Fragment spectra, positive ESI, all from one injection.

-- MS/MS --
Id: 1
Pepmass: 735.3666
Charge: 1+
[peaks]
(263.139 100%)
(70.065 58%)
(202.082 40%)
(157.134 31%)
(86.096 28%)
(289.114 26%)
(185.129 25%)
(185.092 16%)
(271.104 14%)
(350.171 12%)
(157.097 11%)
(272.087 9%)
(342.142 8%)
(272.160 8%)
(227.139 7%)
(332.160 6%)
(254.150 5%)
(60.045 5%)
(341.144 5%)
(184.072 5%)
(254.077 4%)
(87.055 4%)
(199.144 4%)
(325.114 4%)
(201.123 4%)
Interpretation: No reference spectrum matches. Formula: undetermined. Low-mass fragments fit 157.134 C8H17N2O+, 157.097 C7H13N2O2+, 86.096 C5H12N+, 70.065 C4H8N+. Commonly read as 70.065 (proline immonium), though other structures fit. tR 196 s.

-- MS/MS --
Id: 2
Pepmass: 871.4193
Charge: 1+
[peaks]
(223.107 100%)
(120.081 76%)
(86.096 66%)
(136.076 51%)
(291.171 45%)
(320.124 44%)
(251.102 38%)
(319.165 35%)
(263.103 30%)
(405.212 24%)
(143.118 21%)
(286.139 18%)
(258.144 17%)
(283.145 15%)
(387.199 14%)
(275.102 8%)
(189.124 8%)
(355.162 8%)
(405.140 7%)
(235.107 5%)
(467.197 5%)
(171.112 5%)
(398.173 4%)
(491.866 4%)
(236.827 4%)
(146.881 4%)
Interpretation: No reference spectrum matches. Formula: undetermined. Low-mass fragments fit 143.118 C7H15N2O+, 136.076 C8H10NO+, 120.081 C8H10N+, 86.096 C5H12N+. Commonly read as 136.076 (tyrosine immonium), 120.081 (phenylalanine immonium), 86.096 (leucine or isoleucine immonium), though other structures fit. tR 229 s.

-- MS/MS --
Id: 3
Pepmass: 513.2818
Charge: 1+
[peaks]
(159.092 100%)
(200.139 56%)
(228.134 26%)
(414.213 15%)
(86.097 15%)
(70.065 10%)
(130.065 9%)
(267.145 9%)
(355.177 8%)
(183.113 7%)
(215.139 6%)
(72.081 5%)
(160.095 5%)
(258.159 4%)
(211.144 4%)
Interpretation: Likely formula C26H36N6O5 ([M+H]+, ion C26H37N6O5+). Estimated probability 0.76. tR 214 s.

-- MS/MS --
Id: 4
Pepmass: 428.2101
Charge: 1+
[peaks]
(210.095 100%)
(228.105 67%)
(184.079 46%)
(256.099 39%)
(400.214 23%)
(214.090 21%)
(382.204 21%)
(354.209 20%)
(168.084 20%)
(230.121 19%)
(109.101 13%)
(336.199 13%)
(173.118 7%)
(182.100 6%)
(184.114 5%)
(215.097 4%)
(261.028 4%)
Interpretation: Ion formula probably C21H34NO6S+. Estimated probability 0.74. tR 301 s.

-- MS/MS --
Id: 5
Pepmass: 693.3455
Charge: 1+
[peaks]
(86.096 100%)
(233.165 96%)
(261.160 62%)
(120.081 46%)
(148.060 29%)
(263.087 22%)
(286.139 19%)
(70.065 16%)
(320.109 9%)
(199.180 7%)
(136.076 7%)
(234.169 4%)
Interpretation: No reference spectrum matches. Formula: undetermined. Low-mass fragments fit 136.076 C8H10NO+, 120.081 C8H10N+, 86.096 C5H12N+, 70.065 C4H8N+. Commonly read as 120.081 (phenylalanine immonium), 86.096 (leucine or isoleucine immonium), 70.065 (proline immonium), though other structures fit. tR 208 s.

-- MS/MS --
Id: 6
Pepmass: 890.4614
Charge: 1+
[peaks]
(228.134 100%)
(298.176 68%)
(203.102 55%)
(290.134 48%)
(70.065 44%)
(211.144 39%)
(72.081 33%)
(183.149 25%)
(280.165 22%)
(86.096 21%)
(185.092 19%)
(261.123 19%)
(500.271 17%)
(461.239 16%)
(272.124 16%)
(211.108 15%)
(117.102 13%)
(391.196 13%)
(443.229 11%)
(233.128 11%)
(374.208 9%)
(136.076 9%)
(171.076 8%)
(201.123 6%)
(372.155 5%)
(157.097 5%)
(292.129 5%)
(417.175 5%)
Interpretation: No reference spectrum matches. Formula: undetermined. Low-mass fragments fit 136.076 C8H10NO+, 117.102 C5H13N2O+, 86.096 C5H12N+, 72.081 C4H10N+, 70.065 C4H8N+. Commonly read as 86.096 (leucine or isoleucine immonium), 70.065 (proline immonium), though other structures fit. tR 185 s.

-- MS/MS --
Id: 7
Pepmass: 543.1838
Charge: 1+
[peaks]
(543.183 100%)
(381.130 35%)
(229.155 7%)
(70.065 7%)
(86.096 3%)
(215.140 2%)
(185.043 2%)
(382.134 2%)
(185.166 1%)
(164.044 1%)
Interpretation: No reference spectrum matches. Formula: undetermined. Neutral losses: C6H10O5 to 381.130. Low-mass fragments fit 86.096 C5H12N+, 70.065 C4H8N+. Commonly read as 70.065 (proline immonium), though other structures fit. tR 229 s.

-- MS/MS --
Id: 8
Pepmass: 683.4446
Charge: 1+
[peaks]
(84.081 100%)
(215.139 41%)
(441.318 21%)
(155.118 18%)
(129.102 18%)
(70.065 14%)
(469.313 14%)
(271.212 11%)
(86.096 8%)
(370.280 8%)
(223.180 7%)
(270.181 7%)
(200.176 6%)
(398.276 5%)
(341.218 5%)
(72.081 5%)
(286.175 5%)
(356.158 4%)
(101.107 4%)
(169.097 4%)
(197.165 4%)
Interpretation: Likely formula C32H58N8O8 ([M+H]+, ion C32H59N8O8+). Estimated probability 0.75. tR 179 s.
Ranked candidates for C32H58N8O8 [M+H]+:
  0.11 CCC(C)C(NC(=O)C(N)CCCCNC(=O)CNC(=O)CN)C(=O)NC(CC(C)C)C(=O)N1CCCC1C(=O)NC(C(=O)O)C(C)C (in silico)
  0.89 something else

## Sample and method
Species named by the depositors: Mammalia
Mass spectrometer: Q Exactive
Sample: method: LC-MS/MS, Q Exactive, DDA; extract: 50% methanol; material: in vitro digested food
Data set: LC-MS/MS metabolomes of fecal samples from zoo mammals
Keywords: Feces
